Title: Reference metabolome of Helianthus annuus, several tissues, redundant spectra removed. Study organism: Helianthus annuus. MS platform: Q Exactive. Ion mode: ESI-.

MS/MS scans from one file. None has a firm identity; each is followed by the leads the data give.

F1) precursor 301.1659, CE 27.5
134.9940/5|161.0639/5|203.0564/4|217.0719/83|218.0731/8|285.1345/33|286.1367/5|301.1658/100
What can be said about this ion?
Candidate ion formulas, none certain: C15H25O6- (60% of fragment height). Top candidate: [M-H]- of C15H26O6. Assuming C15H25O6-: main product ions: 285.1345 C14H21O6-, 217.0719 C9H13O6-, 203.0564 C8H11O6-, 134.9940 C3H3O6-. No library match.

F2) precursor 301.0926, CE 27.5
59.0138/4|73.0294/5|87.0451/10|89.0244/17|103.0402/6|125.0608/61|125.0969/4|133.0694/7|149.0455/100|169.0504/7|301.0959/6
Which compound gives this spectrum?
Tentative composition C13H17O8-.
Peaks:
- 59.0138: C2H3O2-
- 73.0294: C3H5O2-
- 87.0451: C4H7O2-
- 89.0244: C3H5O3-
- 103.0402: C4H7O3-
- 125.0608: C7H9O2-
- 125.0969: C8H13O-
- 149.0455: C5H9O5-
- 169.0504: C8H9O4-
- 301.0959: C13H17O8- (precursor)

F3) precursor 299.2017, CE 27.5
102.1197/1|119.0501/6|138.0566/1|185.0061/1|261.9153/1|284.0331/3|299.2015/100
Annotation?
Tentative composition C20H27O2-.
Peaks:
- 119.0501: C8H7O-
- 299.2015: C20H27O2- (precursor)

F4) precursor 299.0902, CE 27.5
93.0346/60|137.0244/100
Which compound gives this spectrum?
Candidate ion formulas, none certain: C10H20O8P- (77% of fragment height). Assuming C10H20O8P-: fragment formulas: 137.0244 C7H5O3-, 93.0346 C6H5O-. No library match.

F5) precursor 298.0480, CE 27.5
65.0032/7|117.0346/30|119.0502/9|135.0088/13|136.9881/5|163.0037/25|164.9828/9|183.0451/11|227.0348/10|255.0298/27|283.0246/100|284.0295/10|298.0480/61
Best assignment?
Fragments with one fitting formula: 119.0502 C8H7O-, 117.0346 C8H5O-. No formula scored well. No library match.

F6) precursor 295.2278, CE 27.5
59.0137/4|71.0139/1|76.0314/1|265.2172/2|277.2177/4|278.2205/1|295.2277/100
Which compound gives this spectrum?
Tentatively the lipid FA 18:2;O (C18H32O3, [M-H]-).
Peaks:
- 59.0137: C2H3O2-
- 71.0139: C3H3O2-
- 76.0314: C6H4-•
- 265.2172: C17H29O2-
- 277.2177: C18H29O2-
- 295.2277: C18H31O3- (precursor)

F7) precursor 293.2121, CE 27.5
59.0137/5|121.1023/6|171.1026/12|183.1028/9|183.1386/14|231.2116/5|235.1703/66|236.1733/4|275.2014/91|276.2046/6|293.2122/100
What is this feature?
Ion formula C18H29O3-; adduct and structure open. Likely class: Fatty Acyls.
Peaks:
- 59.0137: C2H3O2-
- 121.1023: C9H13-
- 171.1026: C9H15O3-
- 183.1028: C10H15O3-
- 183.1386: C11H19O2-
- 231.2116: C17H27-
- 235.1703: C15H23O2-
- 293.2122: C18H29O3- (precursor)

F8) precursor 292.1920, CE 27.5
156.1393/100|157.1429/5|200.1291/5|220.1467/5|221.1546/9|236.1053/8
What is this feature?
Likely Nonivamide, CCCCCCCCC(=O)NCc1ccc(O)c(OC)c1 (C17H27NO3, [M-H]-). Likely class: Phenols.
Ranked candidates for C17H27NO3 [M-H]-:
- Nonivamide, CCCCCCCCC(=O)NCc1ccc(O)c(OC)c1 0.74
- Nordihydrocapsaicin, COc1cc(CNC(=O)CCCCCC(C)C)ccc1O 0.16
- none of these 0.10
Peaks:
- 156.1393: C9H18NO-
- 200.1291: C10H18NO3-
- 221.1546: C14H21O2-

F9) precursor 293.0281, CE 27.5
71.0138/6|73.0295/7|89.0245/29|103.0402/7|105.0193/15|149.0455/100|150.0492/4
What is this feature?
Tentative composition C6H14O11P-.
Peaks:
- 71.0138: C3H3O2-
- 73.0295: C3H5O2-
- 89.0245: C3H5O3-
- 103.0402: C4H7O3-
- 105.0193: C3H5O4-
- 149.0455: C5H9O5-

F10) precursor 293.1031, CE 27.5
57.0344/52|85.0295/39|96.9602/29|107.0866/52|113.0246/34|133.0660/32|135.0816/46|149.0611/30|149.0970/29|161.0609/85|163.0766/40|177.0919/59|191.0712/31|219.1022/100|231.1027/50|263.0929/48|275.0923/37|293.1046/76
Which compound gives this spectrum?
Ion formula C15H17O6-; adduct and structure open.
Peaks:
- 57.0344: C3H5O-
- 85.0295: C4H5O2-
- 107.0866: C8H11-
- 113.0246: C5H5O3-
- 133.0660: C9H9O-
- 135.0816: C9H11O-
- 149.0611: C9H9O2-
- 149.0970: C10H13O-
- 161.0609: C10H9O2-
- 163.0766: C10H11O2-
- 177.0919: C11H13O2-
- 191.0712: C11H11O3-
- 231.1027: C14H15O3-
- 263.0929: C14H15O5-
- 293.1046: C15H17O6- (precursor)

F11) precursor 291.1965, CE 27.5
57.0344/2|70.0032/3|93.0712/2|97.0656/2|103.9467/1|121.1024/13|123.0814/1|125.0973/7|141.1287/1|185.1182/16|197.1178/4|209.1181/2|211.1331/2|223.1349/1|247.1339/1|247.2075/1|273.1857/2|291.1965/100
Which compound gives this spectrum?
Probably FA 18:4;O, C18H28O3, as [M-H]-.
Peaks:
- 57.0344: C3H5O-
- 93.0712: C7H9-
- 97.0656: C6H9O-
- 121.1024: C9H13-
- 123.0814: C8H11O-
- 125.0973: C8H13O-
- 141.1287: C9H17O-
- 185.1182: C10H17O3-
- 209.1181: C12H17O3-
- 223.1349: C13H19O3-
- 247.1339: C15H19O3-
- 247.2075: C17H27O-
- 291.1965: C18H27O3- (precursor)

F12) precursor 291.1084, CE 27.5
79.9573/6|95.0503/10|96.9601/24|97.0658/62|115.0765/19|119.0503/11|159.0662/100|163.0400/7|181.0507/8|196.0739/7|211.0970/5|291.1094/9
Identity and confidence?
Tentative composition C12H19O8-.
Peaks:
- 95.0503: C6H7O-
- 97.0658: C6H9O-
- 115.0765: C6H11O2-
- 119.0503: C8H7O-
- 159.0662: C7H11O4-
- 163.0400: C9H7O3-
- 181.0507: C9H9O4-
- 291.1094: C12H19O8- (precursor)

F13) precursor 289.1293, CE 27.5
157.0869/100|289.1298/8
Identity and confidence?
Likely formula C13H22O7 ([M-H]-, ion C13H21O7-).
Peaks:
- 157.0869: C8H13O3-
- 289.1298: C13H21O7- (precursor)

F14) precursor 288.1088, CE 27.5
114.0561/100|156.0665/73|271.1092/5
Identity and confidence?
Tentative composition C12H18NO7-. Likely class: Carboxylic acids and derivatives.
Peaks:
- 114.0561: C5H8NO2-
- 156.0665: C7H10NO3-

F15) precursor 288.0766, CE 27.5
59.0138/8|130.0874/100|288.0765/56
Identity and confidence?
Fragments with one fitting formula: 130.0874 C6H12NO2-, 59.0138 C2H3O2-. Candidate ion formulas, none certain: C8H18NO8S- (81% of fragment height); C8H20NO6P2- (50% of fragment height). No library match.
